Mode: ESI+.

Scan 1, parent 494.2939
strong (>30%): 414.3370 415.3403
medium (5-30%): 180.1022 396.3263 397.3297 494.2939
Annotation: C27H44NO5S+; most likely C27H43NO5S as [M+H]+. No structure assigned. Elutes at 3.5 min.
Fragment ions: 180.1022 = C10H14NO2+ | 396.3263 = C27H42NO+ (H2O4S lost) | 414.3370 = C27H44NO2+ (SO3 lost) | 494.2939 = C27H44NO5S+ (precursor)

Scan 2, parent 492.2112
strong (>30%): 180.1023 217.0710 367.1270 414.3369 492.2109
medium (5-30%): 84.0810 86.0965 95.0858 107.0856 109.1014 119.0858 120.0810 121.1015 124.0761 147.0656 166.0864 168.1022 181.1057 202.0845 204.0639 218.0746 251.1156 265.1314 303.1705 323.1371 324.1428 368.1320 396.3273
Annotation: Ion formula probably C25H31N3NaO6+. Elutes at 3.6 min.
Fragment ions: 84.0810 = C5H10N+ | 86.0965 = C5H12N+ | 95.0858 = C7H11+ | 107.0856 = C8H11+ | 109.1014 = C8H13+ | 119.0858 = C9H11+ | 120.0810 = C8H10N+ | 121.1015 = C9H13+ | 124.0761 = C7H10NO+ | 147.0656 = C6H11O4+ | 166.0864 = C9H12NO2+ | 168.1022 = C9H14NO2+ | 180.1023 = C10H14NO2+ | 202.0845 = C10H13NNaO2+ | 204.0639 = C9H11NNaO3+ | 217.0710 = C9H13O6+ | 251.1156 = C14H16N2NaO+ | 265.1314 = C15H18N2NaO+ | 303.1705 = C17H23N2O3+ (C8H8NNaO3 lost) | 323.1371 = C17H20N2NaO3+ (C8H11NO3 lost) | 367.1270 = C18H20N2NaO5+ (C7H11NO lost) | 492.2109 = C25H31N3NaO6+ (precursor)

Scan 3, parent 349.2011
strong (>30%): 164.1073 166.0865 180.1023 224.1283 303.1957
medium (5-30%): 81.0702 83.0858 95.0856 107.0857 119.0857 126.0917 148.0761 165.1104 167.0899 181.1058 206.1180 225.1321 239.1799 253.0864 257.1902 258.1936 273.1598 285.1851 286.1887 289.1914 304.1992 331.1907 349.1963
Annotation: Ion formula probably C20H29O5+. A better scan would help confirm this. Some main peaks are unassigned, so the spectrum may be mixed. Elutes at 3.5 min.

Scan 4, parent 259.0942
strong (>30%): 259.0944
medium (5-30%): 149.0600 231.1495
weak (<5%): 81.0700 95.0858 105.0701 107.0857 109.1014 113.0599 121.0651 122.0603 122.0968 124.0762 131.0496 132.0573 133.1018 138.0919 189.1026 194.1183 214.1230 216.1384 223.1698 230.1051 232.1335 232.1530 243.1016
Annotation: C13H16NaO4+; most likely C13H16O4 as [M+Na]+. No structure assigned. Elutes at 3.5 min.
Fragment ions: 81.0700 = C6H9+ (C7H7NaO4 lost) | 95.0858 = C7H11+ (C6H5NaO4 lost) | 105.0701 = C8H9+ (C5H7NaO4 lost) | 107.0857 = C8H11+ (C5H5NaO4 lost) | 109.1014 = C8H13+ (C5H3NaO4 lost) | 113.0599 = C6H9O2+ (C7H7NaO2 lost) | 121.0651 = C8H9O+ (C5H7NaO3 lost) | 131.0496 = C9H7O+ (C4H9NaO3 lost) | 133.1018 = C10H13+ (C3H3NaO4 lost) | 149.0600 = C9H9O2+ (C4H7NaO2 lost) | 259.0944 = C13H16NaO4+ (precursor)

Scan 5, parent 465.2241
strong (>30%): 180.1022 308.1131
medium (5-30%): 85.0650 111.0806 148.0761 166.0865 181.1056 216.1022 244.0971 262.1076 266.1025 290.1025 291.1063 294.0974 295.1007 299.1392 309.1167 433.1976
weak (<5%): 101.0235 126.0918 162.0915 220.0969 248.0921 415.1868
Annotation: Losses from the precursor: CH4O to 433.1976. Fragments with one fitting formula: 111.0806 C7H11O+, 85.0650 C5H9O+. No confident formula. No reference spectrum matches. Elutes at 3.5 min.

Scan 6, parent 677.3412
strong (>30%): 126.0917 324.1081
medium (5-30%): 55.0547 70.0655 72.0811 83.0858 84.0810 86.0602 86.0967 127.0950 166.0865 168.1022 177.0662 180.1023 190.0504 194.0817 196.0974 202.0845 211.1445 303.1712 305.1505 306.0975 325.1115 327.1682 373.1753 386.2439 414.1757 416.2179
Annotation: Fragments with one fitting formula: 126.0917 C7H12NO+, 86.0967 C5H12N+, 86.0602 C4H8NO+, 84.0810 C5H10N+, 83.0858 C6H11+, 72.0811 C4H10N+, 70.0655 C4H8N+, 55.0547 C4H7+. No confident formula. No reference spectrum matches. Elutes at 3.6 min.

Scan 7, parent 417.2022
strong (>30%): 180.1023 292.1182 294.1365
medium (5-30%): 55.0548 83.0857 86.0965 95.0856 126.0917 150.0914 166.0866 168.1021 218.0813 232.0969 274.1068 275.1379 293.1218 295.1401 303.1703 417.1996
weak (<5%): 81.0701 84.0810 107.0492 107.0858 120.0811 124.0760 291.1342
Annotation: Reads as metal adduct ion. Elutes at 3.5 min.

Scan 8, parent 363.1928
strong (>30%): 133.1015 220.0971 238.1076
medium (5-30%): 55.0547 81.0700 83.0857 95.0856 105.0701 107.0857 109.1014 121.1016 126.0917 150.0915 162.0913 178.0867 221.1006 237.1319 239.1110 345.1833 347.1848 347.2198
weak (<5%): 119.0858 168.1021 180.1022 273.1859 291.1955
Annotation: C19H27N2O5+; most likely C19H26N2O5 as [M+H]+. No structure assigned. Elutes at 3.6 min.
Fragment ions: 55.0547 = C4H7+ | 81.0700 = C6H9+ | 83.0857 = C6H11+ | 95.0856 = C7H11+ | 105.0701 = C8H9+ | 107.0857 = C8H11+ | 109.1014 = C8H13+ | 119.0858 = C9H11+ | 121.1016 = C9H13+ | 126.0917 = C7H12NO+ | 133.1015 = C10H13+ | 150.0915 = C9H12NO+ | 162.0913 = C10H12NO+ | 168.1021 = C9H14NO2+ (C10H13NO3 lost) | 178.0867 = C10H12NO2+ (C9H15NO3 lost) | 180.1022 = C10H14NO2+ (C9H13NO3 lost) | 220.0971 = C12H14NO3+ (C7H13NO2 lost) | 238.1076 = C12H16NO4+ (C7H11NO lost) | 273.1859 = C18H25O2+ (CH2N2O3 lost) | 291.1955 = C18H27O3+ (CN2O2 lost)

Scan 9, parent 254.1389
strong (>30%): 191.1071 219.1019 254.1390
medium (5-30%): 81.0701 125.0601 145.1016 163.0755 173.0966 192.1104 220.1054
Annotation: Likely Ibuprofen carboxy acid, CC(Cc1ccc(C(C)C(=O)O)cc1)C(=O)O (C13H16O4, [M+NH4]+). Likely class: Phenylpropanoic acids. Elutes at 3.5 min.
Candidates for C13H16O4 [M+NH4]+, with the chance of each: Ibuprofen carboxy acid, CC(Cc1ccc(C(C)C(=O)O)cc1)C(=O)O: 0.90 | none of these: 0.10
Fragment ions: 81.0701 = C6H9+ (C7H11NO4 lost) | 125.0601 = C7H9O2+ (C6H11NO2 lost) | 145.1016 = C11H13+ (C2H7NO4 lost) | 163.0755 = C10H11O2+ (C3H9NO2 lost) | 173.0966 = C12H13O+ (CH7NO3 lost) | 191.1071 = C12H15O2+ (CH5NO2 lost) | 219.1019 = C13H15O3+ (H2O + NH3 lost) | 254.1390 = C13H20NO4+ (precursor)

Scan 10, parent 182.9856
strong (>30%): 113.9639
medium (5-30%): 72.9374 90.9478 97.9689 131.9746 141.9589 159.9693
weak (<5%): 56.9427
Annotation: Reads as inorganic or metal-containing ion. Elutes at 3.5 min.

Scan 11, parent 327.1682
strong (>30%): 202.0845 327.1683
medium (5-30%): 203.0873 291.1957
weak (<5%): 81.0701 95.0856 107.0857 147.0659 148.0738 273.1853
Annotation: Fragments with one fitting formula: 147.0659 C6H11O4+, 95.0856 C7H11+, 81.0701 C6H9+. No confident formula. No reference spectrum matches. Elutes at 3.5 min.

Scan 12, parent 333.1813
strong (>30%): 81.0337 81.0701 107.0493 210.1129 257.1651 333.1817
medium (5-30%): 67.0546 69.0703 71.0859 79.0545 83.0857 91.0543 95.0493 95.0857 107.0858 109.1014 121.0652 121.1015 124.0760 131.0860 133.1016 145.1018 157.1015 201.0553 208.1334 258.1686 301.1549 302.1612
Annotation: C18H25N2O4+; most likely C18H24N2O4 as [M+H]+. No structure assigned. A better scan would help confirm this. Elutes at 3.5 min.
Fragment ions: 67.0546 = C5H7+ | 69.0703 = C5H9+ | 71.0859 = C5H11+ | 79.0545 = C6H7+ | 81.0337 = C5H5O+ | 81.0701 = C6H9+ | 83.0857 = C6H11+ | 91.0543 = C7H7+ | 95.0493 = C6H7O+ | 95.0857 = C7H11+ | 107.0493 = C7H7O+ | 107.0858 = C8H11+ | 109.1014 = C8H13+ | 121.0652 = C8H9O+ | 121.1015 = C9H13+ | 124.0760 = C7H10NO+ | 131.0860 = C10H11+ | 133.1016 = C10H13+ | 145.1018 = C11H13+ (C7H12N2O4 lost) | 157.1015 = C12H13+ (C6H12N2O4 lost) | 201.0553 = C12H9O3+ (C6H16N2O lost) | 208.1334 = C12H18NO2+ (C6H7NO2 lost) | 210.1129 = C11H16NO3+ (C7H9NO lost) | 257.1651 = C16H21N2O+ (C2H4O3 lost) | 301.1549 = C17H21N2O3+ (CH4O lost) | 333.1817 = C18H25N2O4+ (precursor)

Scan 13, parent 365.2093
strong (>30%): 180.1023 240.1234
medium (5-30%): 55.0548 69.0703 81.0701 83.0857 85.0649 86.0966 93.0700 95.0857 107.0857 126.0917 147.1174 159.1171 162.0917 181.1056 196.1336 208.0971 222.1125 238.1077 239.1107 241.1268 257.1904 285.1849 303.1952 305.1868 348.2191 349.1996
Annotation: Fragments with one fitting formula: 159.1171 C12H15+, 147.1174 C11H15+, 126.0917 C7H12NO+, 107.0857 C8H11+, 95.0857 C7H11+, 93.0700 C7H9+, 86.0966 C5H12N+, 85.0649 C5H9O+, 83.0857 C6H11+, 81.0701 C6H9+, 69.0703 C5H9+, 55.0548 C4H7+. No confident formula. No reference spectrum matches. Elutes at 3.5 min.

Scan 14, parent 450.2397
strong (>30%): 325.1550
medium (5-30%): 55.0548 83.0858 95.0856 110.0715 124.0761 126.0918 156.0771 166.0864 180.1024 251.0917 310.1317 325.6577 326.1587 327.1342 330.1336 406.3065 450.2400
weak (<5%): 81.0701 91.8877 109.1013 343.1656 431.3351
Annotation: Fragments with one fitting formula: 156.0771 C6H10N3O2+, 126.0918 C7H12NO+, 124.0761 C7H10NO+, 110.0715 C5H8N3+, 95.0856 C7H11+, 83.0858 C6H11+, 55.0548 C4H7+. Often a marker: 110.0715 (histidine immonium); isomers are possible. Formula candidates: C26H32N3O4+ (score 0.16, explains 73%). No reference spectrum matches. Elutes at 3.6 min.

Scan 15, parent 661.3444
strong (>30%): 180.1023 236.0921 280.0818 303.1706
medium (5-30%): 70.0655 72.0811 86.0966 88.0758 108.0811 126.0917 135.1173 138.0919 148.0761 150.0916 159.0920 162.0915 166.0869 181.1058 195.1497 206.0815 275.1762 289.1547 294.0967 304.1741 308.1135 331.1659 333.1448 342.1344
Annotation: Fragments with one fitting formula: 166.0869 C9H12NO2+, 159.0920 C10H11N2+, 150.0916 C9H12NO+, 138.0919 C8H12NO+, 135.1173 C10H15+, 126.0917 C7H12NO+, 108.0811 C7H10N+, 88.0758 C4H10NO+, 86.0966 C5H12N+, 72.0811 C4H10N+, 70.0655 C4H8N+. Often a marker: 159.0920 (tryptophan immonium), 86.0966 (leucine or isoleucine immonium), 70.0655 (proline immonium); isomers are possible. Formula candidates: C33H49N4O10+ (score 0.10, explains 100%). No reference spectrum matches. Elutes at 3.6 min.

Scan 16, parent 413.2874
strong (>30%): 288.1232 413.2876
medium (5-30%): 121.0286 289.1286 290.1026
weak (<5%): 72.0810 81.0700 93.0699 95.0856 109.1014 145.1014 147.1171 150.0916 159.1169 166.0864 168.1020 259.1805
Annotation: Fragments with one fitting formula: 147.1171 C11H15+, 109.1014 C8H13+, 81.0700 C6H9+. No confident formula. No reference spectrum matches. Elutes at 3.6 min.

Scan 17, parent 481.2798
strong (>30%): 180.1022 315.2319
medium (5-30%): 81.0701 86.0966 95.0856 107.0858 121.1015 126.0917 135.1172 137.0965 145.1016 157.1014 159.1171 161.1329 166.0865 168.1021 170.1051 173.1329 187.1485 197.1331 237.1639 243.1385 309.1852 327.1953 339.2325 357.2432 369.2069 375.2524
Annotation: Fragments with one fitting formula: 173.1329 C13H17+, 161.1329 C12H17+, 159.1171 C12H15+, 157.1014 C12H13+, 145.1016 C11H13+, 137.0965 C9H13O+, 135.1172 C10H15+, 126.0917 C7H12NO+, 121.1015 C9H13+, 107.0858 C8H11+, 95.0856 C7H11+, 86.0966 C5H12N+, 81.0701 C6H9+. No confident formula. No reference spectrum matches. Elutes at 3.5 min.

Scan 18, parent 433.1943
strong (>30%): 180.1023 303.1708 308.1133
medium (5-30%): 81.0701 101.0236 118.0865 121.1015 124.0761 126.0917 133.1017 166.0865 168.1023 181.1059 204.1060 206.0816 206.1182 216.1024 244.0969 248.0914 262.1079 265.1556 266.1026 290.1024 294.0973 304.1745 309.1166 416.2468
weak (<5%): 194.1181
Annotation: Fragments with one fitting formula: 133.1017 C10H13+, 126.0917 C7H12NO+, 124.0761 C7H10NO+, 121.1015 C9H13+, 118.0865 C5H12NO2+, 101.0236 C4H5O3+, 81.0701 C6H9+. No confident formula. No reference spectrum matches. Elutes at 3.5 min.

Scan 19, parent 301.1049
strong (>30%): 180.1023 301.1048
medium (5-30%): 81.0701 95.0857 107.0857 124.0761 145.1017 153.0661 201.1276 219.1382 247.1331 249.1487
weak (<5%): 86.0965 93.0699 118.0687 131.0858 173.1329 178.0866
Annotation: Ion formula C15H18NaO5+; adduct and structure open. This ion alone may not settle the call. Some main peaks are unassigned, so the spectrum may be mixed. Elutes at 3.5 min.

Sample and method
Organism or sample type: Homo sapiens
Acquired on: Q Exactive
Material form: lyophilized
Material: feces
Treatment: omnivore diet
Extract: methanol-water (1:1)
Method: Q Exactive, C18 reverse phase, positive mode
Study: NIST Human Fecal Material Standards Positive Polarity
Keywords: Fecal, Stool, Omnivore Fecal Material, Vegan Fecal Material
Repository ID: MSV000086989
